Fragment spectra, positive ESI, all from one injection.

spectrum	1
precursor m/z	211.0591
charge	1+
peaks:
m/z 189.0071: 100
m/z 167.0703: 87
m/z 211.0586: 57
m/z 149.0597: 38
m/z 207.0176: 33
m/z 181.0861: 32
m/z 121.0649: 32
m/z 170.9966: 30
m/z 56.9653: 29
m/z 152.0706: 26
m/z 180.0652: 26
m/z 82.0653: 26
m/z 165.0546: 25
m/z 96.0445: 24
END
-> Best ion formula, uncertain: C10H11O5+. The call may need more than this one scan. RT = 0.5 min

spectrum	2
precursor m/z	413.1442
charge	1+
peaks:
m/z 413.1427: 100 C18H22N4NaO6+ precursor
m/z 140.0682: 31 C5H11NNaO2+
m/z 251.0890: 16
m/z 250.0819: 8 C11H12N3O4+ (loss of C7H10NNaO2)
m/z 97.0285: 7 C5H5O2+
m/z 69.0339: 7 C4H5O+
m/z 85.0287: 7 C4H5O2+
m/z 205.0472: 7
m/z 127.0392: 6 C6H7O3+
m/z 115.0393: 3 C5H7O3+
m/z 109.0285: 3 C6H5O2+
m/z 185.0425: 3
m/z 187.0608: 3
m/z 95.0491: 2 C6H7O+
END
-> Best ion formula, uncertain: C18H22N4NaO6+. This scan alone may not settle the call. (p = 0.56). RT = 0.5 min

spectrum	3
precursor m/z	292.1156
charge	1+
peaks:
m/z 137.0598: 100 C8H9O2+ (loss of C7H9NO3)
m/z 147.0441: 68 C9H7O2+ (loss of C6H11NO3)
m/z 96.0444: 62 C5H6NO+ (loss of C10H12O4)
m/z 179.0704: 59 C10H11O3+ (loss of C5H7NO2)
m/z 119.0492: 17 C8H7O+ (loss of C7H11NO4)
m/z 138.0632: 9
m/z 148.0475: 8
m/z 292.1175: 8 C15H18NO5+ precursor
m/z 113.0598: 7 C6H9O2+ (loss of C9H9NO3)
m/z 180.0738: 6
m/z 197.0810: 6 C10H13O4+ (loss of C5H5NO)
m/z 95.0491: 5 C6H7O+ (loss of C9H11NO4)
END
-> Best ion formula, uncertain: C15H18NO5+. (p = 0.57). RT = 0.5 min

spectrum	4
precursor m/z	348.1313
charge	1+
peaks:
m/z 168.0657: 100 C8H10NO3+ (loss of C6H12O6)
m/z 217.0976: 28
m/z 140.0706: 25 C7H10NO2+
m/z 85.0287: 16 C4H5O2+
m/z 210.0764: 15 C10H12NO4+ (loss of C4H10O5)
m/z 167.0705: 14 C9H11O3+ (loss of C5H11NO6)
m/z 186.0760: 13 C8H12NO4+ (loss of C6H10O5)
m/z 199.0867: 12
m/z 127.0391: 9 C6H7O3+
m/z 97.0286: 9 C5H5O2+
m/z 169.0689: 7
m/z 69.0340: 7 C4H5O+
m/z 182.0814: 7 C9H12NO3+ (loss of C5H10O6)
m/z 151.0390: 5 C8H7O3+ (loss of C6H15NO6)
END
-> C14H22NO9+; most likely C14H21NO9 as [M+H]+. No structure assigned. (p = 0.82). RT = 0.5 min

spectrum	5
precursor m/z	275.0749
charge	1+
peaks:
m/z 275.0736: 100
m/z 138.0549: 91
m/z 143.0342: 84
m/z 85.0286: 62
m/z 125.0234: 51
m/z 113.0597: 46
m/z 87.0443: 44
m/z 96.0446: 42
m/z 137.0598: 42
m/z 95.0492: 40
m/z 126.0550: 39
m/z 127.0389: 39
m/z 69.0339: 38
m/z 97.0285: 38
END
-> Fragments with one fitting formula: 96.0446 C5H6NO+, 87.0443 C4H7O2+, 85.0286 C4H5O2+, 69.0339 C4H5O+. RT = 0.5 min

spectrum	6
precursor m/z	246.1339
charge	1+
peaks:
m/z 124.0870: 100
m/z 85.0286: 95 C4H5O2+ (loss of C7H15NO3)
m/z 81.0337: 73 C5H5O+ (loss of C6H15NO4)
m/z 127.0390: 70 C6H7O3+ (loss of C5H13NO2)
m/z 109.0284: 62 C6H5O2+ (loss of C5H15NO3)
m/z 97.0284: 58 C5H5O2+ (loss of C6H15NO3)
m/z 169.0499: 57 C8H9O4+ (loss of C3H11NO)
m/z 69.0339: 54 C4H5O+ (loss of C7H15NO4)
m/z 96.0444: 53
m/z 123.0440: 48 C7H7O2+ (loss of C4H13NO3)
m/z 99.0441: 45 C5H7O2+ (loss of C6H13NO3)
m/z 211.0596: 42
m/z 115.0394: 40 C5H7O3+ (loss of C6H13NO2)
m/z 84.0443: 38
END
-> Best ion formula, uncertain: C11H20NO5+. (p = 0.63). RT = 0.5 min

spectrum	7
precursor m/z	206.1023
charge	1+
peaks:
m/z 188.0707: 100
m/z 85.0286: 41 C4H5O2+ (loss of C4H11NO3)
m/z 171.0656: 26 C8H11O4+ (loss of H2O + NH3)
m/z 109.0285: 20 C6H5O2+ (loss of C2H11NO3)
m/z 153.0546: 20 C8H9O3+ (loss of 2 H2O + NH3)
m/z 125.0598: 20 C7H9O2+ (loss of CH7NO3)
m/z 69.0339: 19 C4H5O+ (loss of C4H11NO4)
m/z 189.0755: 18
m/z 111.0442: 18 C6H7O2+ (loss of C2H9NO3)
m/z 81.0337: 17 C5H5O+ (loss of C3H11NO4)
m/z 175.0868: 17
m/z 115.0391: 16 C5H7O3+ (loss of C3H9NO2)
m/z 97.0285: 15 C5H5O2+ (loss of C3H11NO3)
m/z 84.9599: 14
END
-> Best ion formula, uncertain: C8H16NO5+. (p = 0.65). RT = 0.5 min

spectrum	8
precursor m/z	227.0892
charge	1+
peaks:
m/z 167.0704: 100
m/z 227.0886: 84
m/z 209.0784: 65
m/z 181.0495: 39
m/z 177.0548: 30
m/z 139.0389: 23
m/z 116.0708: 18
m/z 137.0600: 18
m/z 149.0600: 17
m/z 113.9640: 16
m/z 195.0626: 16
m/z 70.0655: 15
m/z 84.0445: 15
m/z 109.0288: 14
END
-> Neutral losses: H2O to 209.0784, CH4O to 195.0626. Fragments with one fitting formula: 116.0708 C5H10NO2+, 84.0445 C4H6NO+, 70.0655 C4H8N+. RT = 0.5 min

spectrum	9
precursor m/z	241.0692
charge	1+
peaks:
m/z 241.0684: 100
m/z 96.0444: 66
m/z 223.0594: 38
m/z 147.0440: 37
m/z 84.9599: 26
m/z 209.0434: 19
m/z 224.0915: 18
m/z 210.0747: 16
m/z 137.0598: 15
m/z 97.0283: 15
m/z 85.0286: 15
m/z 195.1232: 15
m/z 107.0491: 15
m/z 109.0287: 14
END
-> Best ion formula, uncertain: C9H14NaO6+. This ion alone may not settle the call. RT = 0.5 min

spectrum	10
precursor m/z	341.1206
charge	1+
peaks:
m/z 341.1208: 100 C14H22NaO8+ precursor
m/z 205.0474: 20 C9H10NaO4+ (loss of C5H12O4)
m/z 266.0763: 7 C11H15NaO6+•
m/z 99.0806: 5 C6H11O+
m/z 85.0288: 5 C4H5O2+
m/z 107.0489: 4 C7H7O+
m/z 127.0390: 4 C6H7O3+
m/z 97.0649: 3 C6H9O+
m/z 140.0690: 3
m/z 97.0284: 3 C5H5O2+
m/z 109.0284: 3 C6H5O2+
m/z 95.0494: 2 C6H7O+
m/z 141.0542: 2 C7H9O3+
m/z 137.0600: 2 C8H9O2+
END
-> C14H22NaO8+; most likely C14H22O8 as [M+Na]+. No structure assigned. (p = 0.72). RT = 0.5 min

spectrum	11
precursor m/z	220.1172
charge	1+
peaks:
m/z 90.0551: 100 C3H8NO2+ (loss of C6H10O3)
m/z 220.1182: 40 C9H18NO5+ precursor
m/z 202.1070: 36 C9H16NO4+ (loss of H2O)
m/z 184.0967: 25 C9H14NO3+ (loss of 2 H2O)
m/z 116.0343: 16 C4H6NO3+ (*C(=O)NCCC(=O)O)
m/z 124.0757: 14 C7H10NO+ (loss of C2H8O4)
m/z 167.0705: 14 C9H11O3+ (loss of 2 H2O + NH3)
m/z 185.0807: 12 C9H13O4+ (loss of H2O + NH3)
m/z 139.0756: 11 C8H11O2+ (loss of CH7NO3)
m/z 109.0284: 11 C6H5O2+ (loss of C3H13NO3)
m/z 81.0339: 10 C5H5O+ (loss of C4H13NO4)
m/z 178.0866: 9
m/z 85.0286: 9 C4H5O2+ (loss of C5H13NO3)
m/z 141.0544: 9 C7H9O3+ (loss of C2H9NO2)
END
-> [M+H]+ of C9H17NO5, probably pantothenic acid, CC(C)(CO)C(O)C(=O)NCCC(=O)O. (p = 0.79). RT = 0.5 min.
Possible structures for C9H17NO5 [M+H]+ (probability): pantothenic acid, CC(C)(CO)C(O)C(=O)NCCC(=O)O: 79%; CC(C)(CO)C(O)C(=O)OCCC(N)=O: 4%; not listed: 17%

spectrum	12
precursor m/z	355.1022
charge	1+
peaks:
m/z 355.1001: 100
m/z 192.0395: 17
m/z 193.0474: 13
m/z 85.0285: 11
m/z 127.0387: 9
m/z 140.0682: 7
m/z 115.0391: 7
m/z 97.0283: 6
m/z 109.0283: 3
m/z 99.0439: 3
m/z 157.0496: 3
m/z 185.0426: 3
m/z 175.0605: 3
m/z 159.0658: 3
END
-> Best ion formula, uncertain: C16H19O9+. RT = 0.6 min

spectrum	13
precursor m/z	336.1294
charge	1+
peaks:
m/z 107.0492: 100 C7H7O+
m/z 141.0546: 21 C7H9O3+ (loss of C6H13NO6)
m/z 95.0493: 14 C6H7O+
m/z 123.0442: 12 C7H7O2+
m/z 108.0525: 9
m/z 147.0443: 8 C9H7O2+ (loss of C4H15NO7)
m/z 85.0287: 7 C4H5O2+
m/z 97.0282: 6 C5H5O2+
m/z 137.0598: 6 C8H9O2+ (loss of C5H13NO7)
m/z 179.0699: 5 C10H11O3+ (loss of C3H11NO6)
m/z 182.9964: 4
m/z 159.0655: 4 C7H11O4+ (loss of C6H11NO5)
END
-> Best ion formula, uncertain: C13H22NO9+. This scan alone may not settle the call. (p = 0.85). RT = 0.6 min

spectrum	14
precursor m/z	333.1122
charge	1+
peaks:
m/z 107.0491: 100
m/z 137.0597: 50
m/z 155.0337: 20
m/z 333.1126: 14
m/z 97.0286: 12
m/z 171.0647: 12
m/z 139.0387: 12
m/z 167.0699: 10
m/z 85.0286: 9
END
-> Candidate ion formulas, none certain: C21H17O4+ (score 0.62, explains 91%). Assuming C21H17O4+: main product ions: 167.0699 C9H11O3+, 155.0337 C7H7O4+, 139.0387 C7H7O3+, 137.0597 C8H9O2+, 107.0491 C7H7O+, 97.0286 C5H5O2+, 85.0286 C4H5O2+. RT = 0.6 min

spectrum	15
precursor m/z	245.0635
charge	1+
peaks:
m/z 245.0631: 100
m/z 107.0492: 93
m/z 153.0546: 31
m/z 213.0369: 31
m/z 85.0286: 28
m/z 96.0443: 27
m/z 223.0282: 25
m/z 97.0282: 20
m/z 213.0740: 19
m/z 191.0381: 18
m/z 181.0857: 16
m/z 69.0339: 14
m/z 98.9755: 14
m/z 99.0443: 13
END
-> Neutral losses: CH4O to 213.0369. Fragments with one fitting formula: 99.0443 C5H7O2+, 85.0286 C4H5O2+, 69.0339 C4H5O+. RT = 0.7 min

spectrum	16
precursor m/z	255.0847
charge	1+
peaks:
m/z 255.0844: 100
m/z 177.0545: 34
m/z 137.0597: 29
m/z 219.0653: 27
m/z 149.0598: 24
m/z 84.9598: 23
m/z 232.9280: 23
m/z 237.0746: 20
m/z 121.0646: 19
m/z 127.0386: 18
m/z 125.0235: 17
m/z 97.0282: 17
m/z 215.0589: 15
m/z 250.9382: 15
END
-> Neutral losses: H2O to 237.0746. Candidate ion formulas, none certain: C12H15O6+ (score 0.77, explains 71%). If right, neutral C12H14O6, [M+H]+. Assuming C12H15O6+: fragment formulas: 237.0746 C12H13O5+, 219.0653 C12H11O4+, 177.0545 C10H9O3+, 149.0598 C9H9O2+, 137.0597 C8H9O2+, 127.0386 C6H7O3+, 125.0235 C6H5O3+, 121.0646 C8H9O+, 97.0282 C5H5O2+. RT = 0.7 min

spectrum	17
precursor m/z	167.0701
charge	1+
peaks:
m/z 167.0703: 100 C9H11O3+ precursor
m/z 84.9598: 68
m/z 139.0753: 21 C8H11O2+ (loss of CO)
m/z 111.0804: 14 C7H11O+ (loss of C2O2)
m/z 102.9703: 14
m/z 93.0699: 10 C7H9+ (loss of C2H2O3)
m/z 55.0183: 8 C3H3O+ (loss of C6H8O2)
m/z 125.0598: 8 C7H9O2+ (loss of C2H2O)
m/z 123.0440: 8 C7H7O2+ (loss of C2H4O)
m/z 121.0648: 7 C8H9O+ (loss of CH2O2)
m/z 107.0492: 7 C7H7O+ (loss of C2H4O2)
m/z 79.0544: 6 C6H7+ (loss of C3H4O3)
m/z 97.0648: 6 C6H9O+ (loss of C3H2O2)
m/z 83.0857: 5 C6H11+ (loss of C3O3)
END
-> The ion is C9H11O3+. (p = 0.99). RT = 0.7 min

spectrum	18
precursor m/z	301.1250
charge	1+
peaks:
m/z 301.1247: 100 C12H22NaO7+ precursor
m/z 139.0390: 78 C7H7O3+ (loss of C5H15NaO4)
m/z 95.0492: 14 C6H7O+
m/z 102.0915: 14
m/z 121.0285: 12 C7H5O2+ (loss of C5H17NaO5)
m/z 151.0390: 9 C8H7O3+ (loss of C4H15NaO4)
m/z 107.0492: 6 C7H7O+ (loss of C5H15NaO6)
m/z 140.0423: 6
m/z 85.0286: 6 C4H5O2+
m/z 269.0629: 5
m/z 179.0702: 5 C10H11O3+ (loss of C2H11NaO4)
m/z 123.1167: 4 C9H15+ (loss of C3H7NaO7)
m/z 167.0701: 4 C9H11O3+ (loss of C3H11NaO4)
END
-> C12H22NaO7+; most likely C12H22O7 as [M+Na]+. No structure assigned. This ion alone may not settle the call. (p = 0.90). RT = 0.7 min

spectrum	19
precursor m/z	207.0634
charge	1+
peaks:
m/z 207.0629: 100 C9H12NaO4+ precursor
m/z 97.0648: 65 C6H9O+ (loss of C3H3NaO3)
m/z 93.0700: 46 C7H9+ (loss of C2H3NaO4)
m/z 139.0754: 42 C8H11O2+ (loss of CHNaO2)
m/z 81.0700: 35 C6H9+ (loss of C3H3NaO4)
m/z 128.0706: 30
m/z 86.0602: 26
m/z 157.0859: 23
m/z 111.0804: 19 C7H11O+ (loss of C2HNaO3)
m/z 141.0911: 19
m/z 184.9696: 19
m/z 107.0491: 18 C7H7O+ (loss of C2H5NaO3)
m/z 156.0652: 17
m/z 84.9600: 15
END
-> C9H12NaO4+; most likely C9H12O4 as [M+Na]+. No structure assigned. This ion alone may not settle the call. (p = 0.89). RT = 0.7 min

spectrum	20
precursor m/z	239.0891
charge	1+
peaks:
m/z 239.0891: 100 C10H16NaO5+ precursor
m/z 161.0447: 43 C6H9O5+ (loss of C4H7Na)
m/z 179.0703: 28 C10H11O3+ (loss of H5NaO2)
m/z 85.0286: 25 C4H5O2+ (loss of C6H11NaO3)
m/z 151.0392: 20 C8H7O3+ (loss of C2H9NaO2)
m/z 147.0442: 16 C9H7O2+ (loss of CH9NaO3)
m/z 164.0698: 10
m/z 103.0390: 9 C4H7O3+ (loss of C6H9NaO2)
m/z 81.0701: 8 C6H9+ (loss of C4H7NaO5)
m/z 153.0544: 7 C8H9O3+ (loss of C2H7NaO2)
m/z 208.0964: 7
m/z 69.0339: 7 C4H5O+ (loss of C6H11NaO4)
m/z 197.0449: 7
m/z 97.0284: 7 C5H5O2+ (loss of C5H11NaO3)
END
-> Best ion formula, uncertain: C10H16NaO5+. This scan alone may not settle the call. (p = 0.81). RT = 0.7 min

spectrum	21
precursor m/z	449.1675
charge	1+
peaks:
m/z 107.0492: 100 C7H7O+
m/z 143.0340: 54 C6H7O4+
m/z 125.0234: 27 C6H5O3+
m/z 127.0390: 18 C6H7O3+
m/z 85.0286: 11 C4H5O2+
m/z 97.0286: 9 C5H5O2+
m/z 108.0525: 8
m/z 103.0390: 8 C4H7O3+
m/z 145.0496: 7 C6H9O4+
END
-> Best ion formula, uncertain: C19H29O12+. This ion alone may not settle the call. (p = 0.52). RT = 0.8 min

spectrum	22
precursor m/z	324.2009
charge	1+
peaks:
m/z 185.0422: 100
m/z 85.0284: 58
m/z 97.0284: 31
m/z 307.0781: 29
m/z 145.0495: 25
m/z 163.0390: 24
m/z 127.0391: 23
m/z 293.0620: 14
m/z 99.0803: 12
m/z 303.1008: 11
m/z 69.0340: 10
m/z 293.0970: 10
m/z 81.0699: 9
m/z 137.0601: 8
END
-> Fragments with one fitting formula: 85.0284 C4H5O2+, 81.0699 C6H9+, 69.0340 C4H5O+. RT = 0.8 min

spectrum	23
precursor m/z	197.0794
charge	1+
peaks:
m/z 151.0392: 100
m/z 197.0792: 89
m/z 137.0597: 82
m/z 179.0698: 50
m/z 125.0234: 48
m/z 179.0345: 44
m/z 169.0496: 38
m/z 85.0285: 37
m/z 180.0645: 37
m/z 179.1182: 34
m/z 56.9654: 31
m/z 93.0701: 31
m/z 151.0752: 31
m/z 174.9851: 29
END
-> Neutral losses: H2O to 179.0698, CH2O2 to 151.0752. Candidate ion formulas, none certain: C10H13O4+ (score 0.72, explains 63%). If right, neutral C10H12O4, [M+H]+. Assuming C10H13O4+: main product ions: 179.0698 C10H11O3+, 169.0496 C8H9O4+, 151.0752 C9H11O2+, 151.0392 C8H7O3+, 137.0597 C8H9O2+, 125.0234 C6H5O3+, 93.0701 C7H9+, 85.0285 C4H5O2+. RT = 0.8 min

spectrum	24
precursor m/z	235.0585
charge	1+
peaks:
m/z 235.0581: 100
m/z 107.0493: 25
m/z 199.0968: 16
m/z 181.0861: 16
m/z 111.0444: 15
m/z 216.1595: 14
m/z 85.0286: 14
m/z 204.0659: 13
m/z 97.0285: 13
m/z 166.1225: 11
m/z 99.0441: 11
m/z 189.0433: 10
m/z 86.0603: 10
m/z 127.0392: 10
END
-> Fragments with one fitting formula: 127.0392 C6H7O3+, 111.0444 C6H7O2+, 107.0493 C7H7O+, 86.0603 C4H8NO+, 85.0286 C4H5O2+. RT = 0.8 min

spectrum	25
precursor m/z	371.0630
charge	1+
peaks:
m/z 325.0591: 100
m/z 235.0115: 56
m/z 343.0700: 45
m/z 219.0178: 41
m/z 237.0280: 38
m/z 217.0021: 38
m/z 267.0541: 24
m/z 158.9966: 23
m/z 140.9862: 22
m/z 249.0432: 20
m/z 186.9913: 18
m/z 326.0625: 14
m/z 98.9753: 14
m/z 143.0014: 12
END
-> Likely metal adduct ion. (p = 0.85). RT = 0.8 min

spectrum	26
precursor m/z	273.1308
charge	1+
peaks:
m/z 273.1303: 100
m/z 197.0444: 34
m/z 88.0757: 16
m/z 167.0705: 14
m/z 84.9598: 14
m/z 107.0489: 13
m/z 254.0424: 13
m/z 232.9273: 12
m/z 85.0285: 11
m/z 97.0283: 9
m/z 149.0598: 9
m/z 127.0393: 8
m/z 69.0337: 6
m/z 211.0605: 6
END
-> Fragments with one fitting formula: 88.0757 C4H10NO+, 69.0337 C4H5O+. RT = 0.8 min

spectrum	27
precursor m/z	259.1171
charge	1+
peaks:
m/z 74.0967: 100
m/z 81.0700: 80 C6H9+ (loss of C6H10O6)
m/z 234.9899: 57
m/z 167.0704: 55 C9H11O3+ (loss of C3H8O3)
m/z 107.0493: 49 C7H7O+ (loss of C5H12O5)
m/z 259.1154: 44 C12H19O6+ precursor
m/z 58.0657: 41
m/z 97.0284: 41 C5H5O2+ (loss of C7H14O4)
m/z 179.0703: 36 C10H11O3+ (loss of C2H8O3)
m/z 227.0529: 33
m/z 111.0440: 31 C6H7O2+ (loss of C6H12O4)
m/z 139.0754: 30 C8H11O2+ (loss of C4H8O4)
m/z 125.0235: 27 C6H5O3+ (loss of C6H14O3)
m/z 85.0286: 27 C4H5O2+ (loss of C8H14O4)
END
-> Best ion formula, uncertain: C12H19O6+. (p = 0.59). RT = 0.8 min

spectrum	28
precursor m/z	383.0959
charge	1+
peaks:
m/z 383.0948: 100 C15H20NaO10+ precursor
m/z 185.0420: 23 C6H10NaO5+ (loss of C9H10O5)
m/z 221.0418: 15 C9H10NaO5+ (loss of C6H10O5)
m/z 97.0283: 12 C5H5O2+
m/z 140.0679: 6
m/z 240.0754: 5
m/z 85.0286: 5 C4H5O2+
m/z 157.0496: 4 C7H9O4+
m/z 107.0491: 4 C7H7O+
m/z 380.2126: 3
m/z 168.0782: 3 C9H12O3+•
m/z 127.0386: 3 C6H7O3+
m/z 118.9531: 2
m/z 65.8886: 2
END
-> Best ion formula, uncertain: C15H20NaO10+. (p = 0.69). RT = 0.9 min

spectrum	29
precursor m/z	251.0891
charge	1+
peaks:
m/z 251.0889: 100 C11H16NaO5+ precursor
m/z 178.0862: 35
m/z 232.0610: 15
m/z 203.0704: 12
m/z 161.0599: 11 C10H9O2+ (loss of CH7NaO3)
m/z 107.0491: 9 C7H7O+ (loss of C4H9NaO4)
m/z 197.0802: 8 C10H13O4+ (loss of CH3NaO)
m/z 97.0284: 8 C5H5O2+ (loss of C6H11NaO3)
m/z 141.0912: 8 C8H13O2+ (loss of C3H3NaO3)
m/z 122.0598: 8
m/z 150.0550: 8
m/z 104.1069: 8
m/z 179.0702: 7 C10H11O3+ (loss of CH5NaO2)
m/z 97.0648: 7 C6H9O+ (loss of C5H7NaO4)
END
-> C11H16NaO5+; most likely C11H16O5 as [M+Na]+. No structure assigned. This ion alone may not settle the call. (p = 0.90). RT = 0.9 min

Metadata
Source: Mus musculus
Acquired on: Q Exactive
Preparation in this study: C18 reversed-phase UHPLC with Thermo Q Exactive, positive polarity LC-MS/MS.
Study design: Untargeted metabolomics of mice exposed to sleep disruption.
Strain: C57BL/6N
Method: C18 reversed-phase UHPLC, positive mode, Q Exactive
Treatment: sleep disruption (group not specified)
Dataset: ONR MouseStudy
Tags: Sleep disruption
Accession: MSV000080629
